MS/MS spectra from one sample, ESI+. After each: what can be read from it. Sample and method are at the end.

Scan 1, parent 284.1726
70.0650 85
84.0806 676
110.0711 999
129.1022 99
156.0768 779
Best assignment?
Tentatively Histidinyl-Lysine, NCCCCC(NC(=O)C(N)Cc1c[nH]cn1)C(=O)O or a related isomer (C12H21N5O3, [M+H]+). Class: Carboxylic acids and derivatives. Estimated probability 0.51. Elutes at 1.0 min.
Structure candidates for C12H21N5O3 [M+H]+, most likely first: Histidinyl-Lysine, NCCCCC(NC(=O)C(N)Cc1c[nH]cn1)C(=O)O (0.33); lysylhistidine, NCCCCC(N)C(=O)NC(Cc1cnc[nH]1)C(=O)O (0.14); none of these (0.53)
Peak formulas, by exact mass: 156.0768 C6H10N3O2+; 129.1022 C6H13N2O+; 110.0711 C5H8N3+; 84.0806 C5H10N+; 70.0650 C4H8N+

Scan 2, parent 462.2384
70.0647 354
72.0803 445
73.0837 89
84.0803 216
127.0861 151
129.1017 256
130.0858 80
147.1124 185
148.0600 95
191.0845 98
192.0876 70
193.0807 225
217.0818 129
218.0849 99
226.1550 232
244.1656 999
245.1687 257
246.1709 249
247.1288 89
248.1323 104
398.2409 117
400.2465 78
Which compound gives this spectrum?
Best ion formula, uncertain: C19H36N5O6S+. Estimated probability 0.65. Elutes at 1.0 min.
Structure candidates for C19H35N5O6S [M+H]+, most likely first: CSCCC(NC(=O)C(N)CO)C(=O)N1CCCC1C(=O)NC(CCCCN)C(=O)O (in silico) (0.08); CSCCC(N)C(=O)NC(CO)C(=O)N1CCCC1C(=O)NC(CCCCN)C(=O)O (in silico) (0.05); none of these (0.87)
Peak formulas, by exact mass: 398.2409 C18H32N5O5+ (loss of CH4OS); 248.1323 C11H22NO3S+; 247.1288 C10H19N2O5+; 244.1656 C11H22N3O3+; 226.1550 C11H20N3O2+; 218.0849 C9H16NO3S+; 217.0818 C8H13N2O5+; 192.0876 C8H10N5O+; 148.0600 C5H10NO4+; 147.1124 C6H15N2O2+; 130.0858 C6H12NO2+; 129.1017 C6H13N2O+; 127.0861 C6H11N2O+; 84.0803 C5H10N+; 72.0803 C4H10N+; 70.0647 C4H8N+

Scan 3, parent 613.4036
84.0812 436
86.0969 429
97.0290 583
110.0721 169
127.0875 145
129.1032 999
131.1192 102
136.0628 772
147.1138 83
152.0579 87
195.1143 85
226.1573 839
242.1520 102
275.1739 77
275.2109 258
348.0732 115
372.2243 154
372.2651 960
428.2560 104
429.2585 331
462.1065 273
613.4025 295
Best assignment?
Low-mass fragments fit 97.0290 C5H5O2+, 86.0969 C5H12N+, 84.0812 C5H10N+. Often a marker: 86.0969 (leucine or isoleucine immonium), 84.0812 (lysine or pipecolate immonium); isomers are possible. Elutes at 0.9 min.

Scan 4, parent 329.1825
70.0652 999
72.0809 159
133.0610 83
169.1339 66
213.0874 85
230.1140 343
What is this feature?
Tentatively Val-Pro-Asn, CC(C)C(N)C(=O)N1CCCC1C(=O)NC(CC(N)=O)C(=O)O or a related isomer (C14H24N4O5, [M+H]+). Estimated probability 0.61. Elutes at 0.9 min.
Structure candidates for C14H24N4O5 [M+H]+, most likely first: Val-Pro-Asn, CC(C)C(N)C(=O)N1CCCC1C(=O)NC(CC(N)=O)C(=O)O (0.61); none of these (0.39)
Peak formulas, by exact mass: 230.1140 C9H16N3O4+ (loss of C5H9NO); 213.0874 C9H13N2O4+; 169.1339 C9H17N2O+; 133.0610 C4H9N2O3+; 72.0809 C4H10N+; 70.0652 C4H8N+

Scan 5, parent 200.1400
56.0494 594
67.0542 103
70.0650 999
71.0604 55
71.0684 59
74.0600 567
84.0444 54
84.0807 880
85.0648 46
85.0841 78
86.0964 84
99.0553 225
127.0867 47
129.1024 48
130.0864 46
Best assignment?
Best ion formula, uncertain: C9H18N3O2+. Estimated probability 0.59. Elutes at 1.0 min.
Peak formulas, by exact mass: 130.0864 C6H12NO2+ (loss of C3H6N2); 129.1024 C6H13N2O+ (loss of C3H5NO); 127.0867 C6H11N2O+ (loss of C3H7NO); 99.0553 C4H7N2O+; 86.0964 C5H12N+; 85.0648 C5H9O+; 84.0807 C5H10N+; 84.0444 C4H6NO+; 74.0600 C3H8NO+; 71.0604 C3H7N2+; 70.0650 C4H8N+; 67.0542 C5H7+; 56.0494 C3H6N+

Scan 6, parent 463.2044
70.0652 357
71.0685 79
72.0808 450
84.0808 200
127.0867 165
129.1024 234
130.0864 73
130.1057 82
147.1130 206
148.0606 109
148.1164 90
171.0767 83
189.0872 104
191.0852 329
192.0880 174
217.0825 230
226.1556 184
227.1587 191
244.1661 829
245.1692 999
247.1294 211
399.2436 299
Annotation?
Low-mass fragments fit 171.0767 C7H11N2O3+, 148.0606 C5H10NO4+, 147.1130 C6H15N2O2+, 130.0864 C6H12NO2+, 129.1024 C6H13N2O+, 127.0867 C6H11N2O+, 84.0808 C5H10N+, 72.0808 C4H10N+, 70.0652 C4H8N+. Often a marker: 84.0808 (lysine or pipecolate immonium), 70.0652 (proline immonium); isomers are possible. Elutes at 1.0 min.

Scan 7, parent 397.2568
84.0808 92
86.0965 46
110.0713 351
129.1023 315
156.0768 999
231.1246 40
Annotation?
Tentatively CC(C)CC(NC(=O)C(N)CCCCN)C(=O)NC(Cc1cnc[nH]1)C(=O)O or a related isomer (C18H32N6O4, [M+H]+). Class: Polypeptides. Estimated probability 0.52. Elutes at 1.0 min.
Structure candidates for C18H32N6O4 [M+H]+, most likely first: CC(C)CC(NC(=O)C(N)CCCCN)C(=O)NC(Cc1cnc[nH]1)C(=O)O (0.14); CCC(C)C(NC(=O)C(N)CCCCN)C(=O)NC(Cc1cnc[nH]1)C(=O)O (0.12); none of these (0.74)
Peak formulas, by exact mass: 156.0768 C6H10N3O2+; 129.1023 C6H13N2O+; 110.0713 C5H8N3+; 86.0965 C5H12N+; 84.0808 C5H10N+

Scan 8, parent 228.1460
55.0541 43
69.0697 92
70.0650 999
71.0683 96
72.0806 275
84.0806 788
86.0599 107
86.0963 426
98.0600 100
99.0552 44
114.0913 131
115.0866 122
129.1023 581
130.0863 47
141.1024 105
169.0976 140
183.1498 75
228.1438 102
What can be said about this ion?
Ion C9H18N5O2+, likely [M+H]+ of C9H17N5O2; structure open. A better scan would help confirm this. Estimated probability 0.78. Elutes at 0.9 min.
Structure candidates for C9H17N5O2 [M+H]+, most likely first: CC1NC(=O)C(CCCNC(=N)N)NC1=O (in silico) (0.11); none of these (0.89)
Peak formulas, by exact mass: 228.1438 C9H18N5O2+ (precursor); 169.0976 C8H13N2O2+ (loss of CH5N3); 141.1024 C7H13N2O+ (loss of C2H5N3O); 130.0863 C6H12NO2+ (loss of C3H6N4); 129.1023 C6H13N2O+ (loss of C3H5N3O); 115.0866 C5H11N2O+; 114.0913 C6H12NO+; 99.0552 C4H7N2O+; 98.0600 C5H8NO+; 86.0963 C5H12N+; 86.0599 C4H8NO+; 84.0806 C5H10N+; 72.0806 C4H10N+; 70.0650 C4H8N+; 69.0697 C5H9+; 55.0541 C4H7+

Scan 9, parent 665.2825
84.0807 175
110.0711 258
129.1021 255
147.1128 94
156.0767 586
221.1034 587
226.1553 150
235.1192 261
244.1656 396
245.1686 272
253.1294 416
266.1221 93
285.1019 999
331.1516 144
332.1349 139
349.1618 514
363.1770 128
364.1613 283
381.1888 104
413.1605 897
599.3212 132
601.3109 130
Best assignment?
Low-mass fragments fit 156.0767 C6H10N3O2+, 147.1128 C6H15N2O2+, 129.1021 C6H13N2O+, 110.0711 C5H8N3+, 84.0807 C5H10N+. Often a marker: 110.0711 (histidine immonium), 84.0807 (lysine or pipecolate immonium); isomers are possible. Elutes at 0.9 min.

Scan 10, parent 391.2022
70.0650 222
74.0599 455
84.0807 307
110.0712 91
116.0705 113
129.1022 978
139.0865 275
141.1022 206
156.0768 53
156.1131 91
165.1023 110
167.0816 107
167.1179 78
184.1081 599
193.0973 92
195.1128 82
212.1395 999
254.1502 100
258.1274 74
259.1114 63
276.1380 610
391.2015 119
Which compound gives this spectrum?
Low-mass fragments fit 167.1179 C9H15N2O+, 167.0816 C8H11N2O2+, 165.1023 C9H13N2O+, 156.1131 C7H14N3O+, 156.0768 C6H10N3O2+, 141.1022 C7H13N2O+, 139.0865 C7H11N2O+, 129.1022 C6H13N2O+, 116.0705 C5H10NO2+, 110.0712 C5H8N3+, 84.0807 C5H10N+, 74.0599 C3H8NO+, 70.0650 C4H8N+. Often a marker: 84.0807 (lysine or pipecolate immonium), 70.0650 (proline immonium); isomers are possible. Elutes at 1.0 min.

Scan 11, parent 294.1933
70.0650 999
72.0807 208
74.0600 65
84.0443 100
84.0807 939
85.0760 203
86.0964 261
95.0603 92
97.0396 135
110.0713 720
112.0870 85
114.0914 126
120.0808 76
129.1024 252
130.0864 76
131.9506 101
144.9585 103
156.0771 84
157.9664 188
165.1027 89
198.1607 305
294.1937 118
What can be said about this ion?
Formula candidates: C14H24N5O2+ (88% of fragment height). Low-mass fragments fit 165.1027 C9H13N2O+, 130.0864 C6H12NO2+, 129.1024 C6H13N2O+, 120.0808 C8H10N+, 114.0914 C6H12NO+, 112.0870 C5H10N3+, 110.0713 C5H8N3+, 97.0396 C4H5N2O+, 95.0603 C5H7N2+, 86.0964 C5H12N+, 85.0760 C4H9N2+, 84.0807 C5H10N+, 84.0443 C4H6NO+, 74.0600 C3H8NO+, 72.0807 C4H10N+, 70.0650 C4H8N+. Often a marker: 110.0713 (histidine immonium), 86.0964 (leucine or isoleucine immonium), 84.0807 (lysine or pipecolate immonium); isomers are possible. Elutes at 1.0 min.

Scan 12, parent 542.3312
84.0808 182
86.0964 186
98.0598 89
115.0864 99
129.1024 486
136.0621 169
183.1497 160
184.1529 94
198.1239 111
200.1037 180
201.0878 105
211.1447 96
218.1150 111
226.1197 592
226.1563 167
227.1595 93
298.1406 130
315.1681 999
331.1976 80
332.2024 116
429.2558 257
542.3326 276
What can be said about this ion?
Ion C24H44N7O7+, likely [M+H]+ of C24H43N7O7; structure open. Estimated probability 0.80. Elutes at 0.9 min.
Peak formulas, by exact mass: 542.3326 C24H44N7O7+ (precursor); 331.1976 C14H27N4O5+; 315.1681 C15H25NO6+•; 226.1197 C12H18O4+•; 218.1150 C9H12N7+; 211.1447 C11H19N2O2+; 200.1037 C8H14N3O3+; 198.1239 C9H16N3O2+; 183.1497 C10H19N2O+; 136.0621 C5H6N5+; 129.1024 C6H13N2O+; 115.0864 C5H11N2O+; 98.0598 C5H8NO+; 86.0964 C5H12N+; 84.0808 C5H10N+

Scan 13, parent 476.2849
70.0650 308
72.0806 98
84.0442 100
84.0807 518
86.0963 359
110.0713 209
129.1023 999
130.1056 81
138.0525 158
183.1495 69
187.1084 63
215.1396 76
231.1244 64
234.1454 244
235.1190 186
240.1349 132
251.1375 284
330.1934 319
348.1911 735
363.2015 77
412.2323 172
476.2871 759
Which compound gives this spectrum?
Low-mass fragments fit 129.1023 C6H13N2O+, 110.0713 C5H8N3+, 86.0963 C5H12N+, 84.0807 C5H10N+, 84.0442 C4H6NO+, 72.0806 C4H10N+, 70.0650 C4H8N+. Often a marker: 110.0713 (histidine immonium), 86.0963 (leucine or isoleucine immonium), 84.0807 (lysine or pipecolate immonium); isomers are possible. Elutes at 1.0 min.

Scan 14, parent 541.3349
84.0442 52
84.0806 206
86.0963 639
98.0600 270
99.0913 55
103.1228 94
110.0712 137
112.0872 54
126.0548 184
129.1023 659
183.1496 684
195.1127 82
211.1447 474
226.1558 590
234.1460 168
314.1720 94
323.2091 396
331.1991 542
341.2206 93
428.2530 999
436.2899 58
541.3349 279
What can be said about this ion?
Low-mass fragments fit 129.1023 C6H13N2O+, 126.0548 C6H8NO2+, 112.0872 C5H10N3+, 110.0712 C5H8N3+, 103.1228 C5H15N2+, 99.0913 C5H11N2+, 98.0600 C5H8NO+, 86.0963 C5H12N+, 84.0806 C5H10N+, 84.0442 C4H6NO+. Often a marker: 86.0963 (leucine or isoleucine immonium), 84.0806 (lysine or pipecolate immonium); isomers are possible. Elutes at 0.9 min.

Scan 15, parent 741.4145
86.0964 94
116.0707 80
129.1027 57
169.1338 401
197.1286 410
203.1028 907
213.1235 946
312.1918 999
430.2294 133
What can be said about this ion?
Low-mass fragments fit 169.1338 C9H17N2O+, 129.1027 C6H13N2O+, 116.0707 C5H10NO2+, 86.0964 C5H12N+. Elutes at 0.9 min.

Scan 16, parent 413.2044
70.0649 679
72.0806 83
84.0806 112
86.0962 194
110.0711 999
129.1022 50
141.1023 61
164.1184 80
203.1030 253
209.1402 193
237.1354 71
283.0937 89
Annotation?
Best ion formula, uncertain: C18H29N4O7+. This ion alone may not settle the call. Estimated probability 0.76. Elutes at 1.0 min.
Peak formulas, by exact mass: 237.1354 C11H17N4O2+; 209.1402 C10H17N4O+; 203.1030 C8H15N2O4+; 164.1184 C9H14N3+; 141.1023 C7H13N2O+; 129.1022 C6H13N2O+; 110.0711 C5H8N3+; 86.0962 C5H12N+; 84.0806 C5H10N+; 72.0806 C4H10N+; 70.0649 C4H8N+

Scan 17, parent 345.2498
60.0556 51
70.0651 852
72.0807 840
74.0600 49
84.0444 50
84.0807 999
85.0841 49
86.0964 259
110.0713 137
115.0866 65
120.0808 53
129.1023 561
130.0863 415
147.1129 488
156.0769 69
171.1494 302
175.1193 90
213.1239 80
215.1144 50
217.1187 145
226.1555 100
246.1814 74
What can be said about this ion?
Tentatively valylvalyllysine, CC(C)C(N)C(=O)NC(C(=O)NC(CCCCN)C(=O)O)C(C)C or a related isomer (C16H32N4O4, [M+H]+). Class: Polypeptides. Estimated probability 0.63. Elutes at 0.9 min.
Structure candidates for C16H32N4O4 [M+H]+, most likely first: valylvalyllysine, CC(C)C(N)C(=O)NC(C(=O)NC(CCCCN)C(=O)O)C(C)C (0.63); none of these (0.37)
Peak formulas, by exact mass: 246.1814 C11H24N3O3+ (loss of C5H9NO); 226.1555 C11H20N3O2+; 217.1187 C9H17N2O4+; 215.1144 C8H15N4O3+; 213.1239 C10H17N2O3+; 175.1193 C6H15N4O2+; 171.1494 C9H19N2O+; 156.0769 C6H10N3O2+; 147.1129 C6H15N2O2+; 130.0863 C6H12NO2+; 129.1023 C6H13N2O+; 120.0808 C8H10N+; 115.0866 C5H11N2O+; 110.0713 C5H8N3+; 86.0964 C5H12N+; 84.0807 C5H10N+; 84.0444 C4H6NO+; 74.0600 C3H8NO+; 72.0807 C4H10N+; 70.0651 C4H8N+

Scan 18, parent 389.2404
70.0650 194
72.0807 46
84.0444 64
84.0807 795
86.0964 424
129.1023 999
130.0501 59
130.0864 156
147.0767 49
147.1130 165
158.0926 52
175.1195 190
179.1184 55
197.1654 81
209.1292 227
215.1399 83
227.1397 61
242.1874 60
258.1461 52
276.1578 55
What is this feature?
Tentatively glutamylleucyllysine, CC(C)CC(NC(=O)C(N)CCC(=O)O)C(=O)NC(CCCCN)C(=O)O or a related isomer (C17H32N4O6, [M+H]+). Class: Polypeptides. Estimated probability 0.52. Elutes at 0.9 min.
Structure candidates for C17H32N4O6 [M+H]+, most likely first: glutamylleucyllysine, CC(C)CC(NC(=O)C(N)CCC(=O)O)C(=O)NC(CCCCN)C(=O)O (0.21); leucylglutamyllysine, CC(C)CC(N)C(=O)NC(CCC(=O)O)C(=O)NC(CCCCN)C(=O)O (0.09); glutamylisoleucyllysine, CCC(C)C(NC(=O)C(N)CCC(=O)O)C(=O)NC(CCCCN)C(=O)O (0.06); IEK, CCC(C)C(N)C(=O)NC(CCC(=O)O)C(=O)NC(CCCCN)C(=O)O (0.04); none of these (0.60)
Peak formulas, by exact mass: 227.1397 C11H19N2O3+; 215.1399 C10H19N2O3+; 209.1292 C11H17N2O2+; 197.1654 C11H21N2O+; 179.1184 C10H15N2O+; 175.1195 C6H15N4O2+; 158.0926 C6H12N3O2+; 147.1130 C6H15N2O2+; 147.0767 C5H11N2O3+; 130.0864 C6H12NO2+; 130.0501 C5H8NO3+; 129.1023 C6H13N2O+; 86.0964 C5H12N+; 84.0807 C5H10N+; 84.0444 C4H6NO+; 72.0807 C4H10N+; 70.0650 C4H8N+

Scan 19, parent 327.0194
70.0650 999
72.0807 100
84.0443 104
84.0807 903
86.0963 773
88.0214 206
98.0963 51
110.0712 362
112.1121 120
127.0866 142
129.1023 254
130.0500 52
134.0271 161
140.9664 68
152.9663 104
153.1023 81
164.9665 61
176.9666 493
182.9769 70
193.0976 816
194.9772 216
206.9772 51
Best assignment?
Precursor loses C5H8O4 to 194.9772. Low-mass fragments fit 112.1121 C7H14N+, 110.0712 C5H8N3+, 98.0963 C6H12N+, 86.0963 C5H12N+, 84.0807 C5H10N+, 84.0443 C4H6NO+, 72.0807 C4H10N+, 70.0650 C4H8N+. Often a marker: 110.0712 (histidine immonium), 86.0963 (leucine or isoleucine immonium), 84.0807 (lysine or pipecolate immonium); isomers are possible. Elutes at 1.0 min.

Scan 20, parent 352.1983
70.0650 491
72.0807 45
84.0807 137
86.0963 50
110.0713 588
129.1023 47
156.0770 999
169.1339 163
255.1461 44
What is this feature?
Tentatively CC(C)C(NC(=O)C1CCCN1)C(=O)NC(Cc1cnc[nH]1)C(=O)O or a related isomer (C16H25N5O4, [M+H]+). Estimated probability 0.51. Elutes at 1.0 min.
Structure candidates for C16H25N5O4 [M+H]+, most likely first: CC(C)C(NC(=O)C1CCCN1)C(=O)NC(Cc1cnc[nH]1)C(=O)O (0.16); none of these (0.84)
Peak formulas, by exact mass: 169.1339 C9H17N2O+; 156.0770 C6H10N3O2+; 129.1023 C6H13N2O+; 110.0713 C5H8N3+; 86.0963 C5H12N+; 84.0807 C5H10N+; 72.0807 C4H10N+; 70.0650 C4H8N+

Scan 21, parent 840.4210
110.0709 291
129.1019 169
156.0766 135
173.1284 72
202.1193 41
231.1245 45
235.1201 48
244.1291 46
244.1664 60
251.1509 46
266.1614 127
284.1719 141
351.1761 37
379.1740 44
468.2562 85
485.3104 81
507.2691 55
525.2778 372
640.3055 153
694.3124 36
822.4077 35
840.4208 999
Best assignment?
Low-mass fragments fit 173.1284 C8H17N2O2+, 156.0766 C6H10N3O2+, 129.1019 C6H13N2O+, 110.0709 C5H8N3+. Often a marker: 110.0709 (histidine immonium); isomers are possible. Elutes at 0.9 min.

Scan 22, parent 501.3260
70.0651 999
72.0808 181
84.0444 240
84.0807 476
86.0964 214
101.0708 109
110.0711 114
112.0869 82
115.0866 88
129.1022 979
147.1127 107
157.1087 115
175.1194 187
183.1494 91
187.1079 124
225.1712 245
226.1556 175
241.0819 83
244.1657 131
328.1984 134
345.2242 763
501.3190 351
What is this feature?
Formula candidates: C20H41N10O5+ (100% of fragment height). Low-mass fragments fit 147.1127 C6H15N2O2+, 129.1022 C6H13N2O+, 115.0866 C5H11N2O+, 112.0869 C5H10N3+, 110.0711 C5H8N3+, 101.0708 C4H9N2O+, 86.0964 C5H12N+, 84.0807 C5H10N+, 84.0444 C4H6NO+, 72.0808 C4H10N+, 70.0651 C4H8N+. Often a marker: 86.0964 (leucine or isoleucine immonium), 84.0807 (lysine or pipecolate immonium), 84.0444 (glutamate or glutamine fragment); isomers are possible. Elutes at 0.9 min.

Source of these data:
Organism: Escherichia coli
MS platform: Orbitrap ID-X
Preparation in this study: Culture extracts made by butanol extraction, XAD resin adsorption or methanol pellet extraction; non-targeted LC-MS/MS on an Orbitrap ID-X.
Run details: method: Orbitrap ID-X LC-MS/MS; medium: LB; extract: XAD resin
Title: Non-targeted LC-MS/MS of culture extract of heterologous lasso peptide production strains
